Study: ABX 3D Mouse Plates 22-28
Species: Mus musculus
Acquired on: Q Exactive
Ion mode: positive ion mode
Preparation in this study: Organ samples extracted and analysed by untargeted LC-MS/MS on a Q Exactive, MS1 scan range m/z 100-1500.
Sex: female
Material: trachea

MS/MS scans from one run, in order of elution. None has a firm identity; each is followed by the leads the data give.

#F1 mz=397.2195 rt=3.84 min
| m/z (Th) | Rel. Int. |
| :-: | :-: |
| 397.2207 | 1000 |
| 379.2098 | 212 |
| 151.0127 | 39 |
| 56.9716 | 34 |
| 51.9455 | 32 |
Losses from the precursor: H2O to 379.2098. Ion formula probably C19H34NaO7+.

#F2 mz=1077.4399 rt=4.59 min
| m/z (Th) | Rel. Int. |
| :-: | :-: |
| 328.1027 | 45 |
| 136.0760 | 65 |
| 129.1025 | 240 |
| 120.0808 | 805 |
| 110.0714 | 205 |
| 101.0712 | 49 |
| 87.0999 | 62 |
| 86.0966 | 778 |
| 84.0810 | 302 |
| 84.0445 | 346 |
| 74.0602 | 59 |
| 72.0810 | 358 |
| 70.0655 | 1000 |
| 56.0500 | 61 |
Small ions: 120.0808 C8H10N+, 86.0966 C5H12N+, 70.0655 C4H8N+.

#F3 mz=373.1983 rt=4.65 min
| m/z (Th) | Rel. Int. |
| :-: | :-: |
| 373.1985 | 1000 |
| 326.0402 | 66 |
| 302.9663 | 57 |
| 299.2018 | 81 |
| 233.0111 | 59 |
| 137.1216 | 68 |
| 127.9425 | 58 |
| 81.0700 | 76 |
Ion formula probably C20H30NaO5+.

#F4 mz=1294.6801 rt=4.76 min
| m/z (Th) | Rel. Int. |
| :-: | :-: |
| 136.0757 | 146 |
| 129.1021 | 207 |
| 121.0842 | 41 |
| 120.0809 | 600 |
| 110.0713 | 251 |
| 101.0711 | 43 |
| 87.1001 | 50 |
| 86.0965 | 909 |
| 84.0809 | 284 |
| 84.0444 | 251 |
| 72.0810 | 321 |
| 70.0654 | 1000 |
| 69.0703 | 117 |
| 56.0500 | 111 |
Small ions: 120.0809 C8H10N+, 86.0965 C5H12N+, 70.0654 C4H8N+.

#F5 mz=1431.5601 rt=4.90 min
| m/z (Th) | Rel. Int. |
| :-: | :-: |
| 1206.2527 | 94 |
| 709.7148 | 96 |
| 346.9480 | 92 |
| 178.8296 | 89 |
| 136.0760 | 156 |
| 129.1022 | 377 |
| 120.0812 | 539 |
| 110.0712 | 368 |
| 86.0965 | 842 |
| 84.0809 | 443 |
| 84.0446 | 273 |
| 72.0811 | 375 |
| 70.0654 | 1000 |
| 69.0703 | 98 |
Small ions: 120.0812 C8H10N+, 86.0965 C5H12N+, 70.0654 C4H8N+.

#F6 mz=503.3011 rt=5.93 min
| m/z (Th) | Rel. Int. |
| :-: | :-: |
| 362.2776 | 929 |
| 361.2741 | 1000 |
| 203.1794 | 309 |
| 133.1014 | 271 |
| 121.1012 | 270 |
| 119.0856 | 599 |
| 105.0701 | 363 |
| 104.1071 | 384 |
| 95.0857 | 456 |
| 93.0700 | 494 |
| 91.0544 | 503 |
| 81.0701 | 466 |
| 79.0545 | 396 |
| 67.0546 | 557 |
Small ions: 119.0856 C9H11+, 91.0544 C7H7+, 67.0546 C5H7+.

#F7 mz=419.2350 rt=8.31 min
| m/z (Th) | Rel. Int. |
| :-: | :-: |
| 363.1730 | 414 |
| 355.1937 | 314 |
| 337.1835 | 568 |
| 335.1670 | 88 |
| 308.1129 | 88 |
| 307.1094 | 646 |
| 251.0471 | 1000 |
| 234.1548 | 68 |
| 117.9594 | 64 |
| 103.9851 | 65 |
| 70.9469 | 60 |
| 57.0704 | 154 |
Losses from the precursor: C4H8 to 363.1730. Ion formula probably C24H36O4P+. Possibly formed in the source.
